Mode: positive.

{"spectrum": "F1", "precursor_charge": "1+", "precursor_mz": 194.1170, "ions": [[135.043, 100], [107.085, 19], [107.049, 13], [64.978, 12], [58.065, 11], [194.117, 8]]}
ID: [M]+ of C11H16NO2; best candidate, uncertain: (4-carboxyphenyl)methyl-trimethylazanium, C[N+](C)(C)Cc1ccc(C(=O)O)cc1.
Assigned peaks: 194.117 C11H16NO2+ precursor | 135.043 C8H7O2+ (C3H9N lost) | 107.085 C8H11+ (C3H5NO2 lost) | 107.049 C7H7O+ (C4H9NO lost) | 58.065 C3H8N+ (C8H8O2 lost)
Chance of each structure for C11H16NO2 [M]+: (4-carboxyphenyl)methyl-trimethylazanium, C[N+](C)(C)Cc1ccc(C(=O)O)cc1 0.55 | (3-carboxyphenyl)methyl-trimethylazanium, C[N+](C)(C)Cc1cccc(C(=O)O)c1 0.06 | other 0.39

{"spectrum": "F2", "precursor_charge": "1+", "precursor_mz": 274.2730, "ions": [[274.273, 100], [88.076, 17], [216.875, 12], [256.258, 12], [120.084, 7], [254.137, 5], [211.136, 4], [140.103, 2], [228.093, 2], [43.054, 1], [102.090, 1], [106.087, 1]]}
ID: Composition C16H36NO2+; not identified further.

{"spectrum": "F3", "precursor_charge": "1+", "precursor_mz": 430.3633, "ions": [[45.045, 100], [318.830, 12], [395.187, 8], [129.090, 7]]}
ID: Formula candidates: C23H48N3O4+, score 0.27.

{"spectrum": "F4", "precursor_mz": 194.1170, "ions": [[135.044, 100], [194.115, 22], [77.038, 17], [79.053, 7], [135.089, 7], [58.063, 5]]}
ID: [M]+ of C11H16NO2; best candidate, uncertain: (4-carboxyphenyl)methyl-trimethylazanium, C[N+](C)(C)Cc1ccc(C(=O)O)cc1.
Assigned peaks: 135.044 C8H7O2+ (C3H9N lost) | 77.038 C6H5+ (C5H11NO2 lost)
Chance of each structure for C11H16NO2 [M]+: (4-carboxyphenyl)methyl-trimethylazanium, C[N+](C)(C)Cc1ccc(C(=O)O)cc1 0.55 | (3-carboxyphenyl)methyl-trimethylazanium, C[N+](C)(C)Cc1cccc(C(=O)O)c1 0.06 | other 0.39

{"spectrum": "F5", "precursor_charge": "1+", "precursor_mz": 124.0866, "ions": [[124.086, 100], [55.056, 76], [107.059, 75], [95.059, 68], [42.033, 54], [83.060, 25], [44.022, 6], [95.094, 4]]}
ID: Composition C6H10N3+; not identified further. A better scan would help confirm this.

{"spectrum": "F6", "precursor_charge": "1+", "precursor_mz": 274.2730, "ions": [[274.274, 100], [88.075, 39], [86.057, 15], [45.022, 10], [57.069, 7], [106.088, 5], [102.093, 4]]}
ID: Tentatively Lauryldiethanolamine, CCCCCCCCCCCCN(CCO)CCO or a related isomer (C16H35NO2, [M+H]+).
Assigned peaks: 274.274 C16H36NO2+ precursor | 88.075 C4H10NO+ (C12H26O lost) | 57.069 C4H9+
Chance of each structure: Lauryldiethanolamine, CCCCCCCCCCCCN(CCO)CCO as [M+H]+ 0.61 | Palmitic acid, CCCCCCCCCCCCCCCC(=O)O as [M+NH4]+ 0.29 | other 0.10

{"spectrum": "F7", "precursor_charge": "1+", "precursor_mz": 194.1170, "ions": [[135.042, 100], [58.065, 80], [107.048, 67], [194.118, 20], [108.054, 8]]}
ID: Tentative composition C11H16NO2+. This spectrum alone may not be enough to confirm it.

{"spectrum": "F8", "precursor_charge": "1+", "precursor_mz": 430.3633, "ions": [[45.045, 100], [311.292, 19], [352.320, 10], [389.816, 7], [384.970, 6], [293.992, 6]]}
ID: Formula candidates: C23H48N3O4+, score 0.55. Top candidate: [M+H]+ of C23H47N3O4.

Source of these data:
Species: Homo sapiens
Instrument: 6545 Q-TOF LC/MS
Project: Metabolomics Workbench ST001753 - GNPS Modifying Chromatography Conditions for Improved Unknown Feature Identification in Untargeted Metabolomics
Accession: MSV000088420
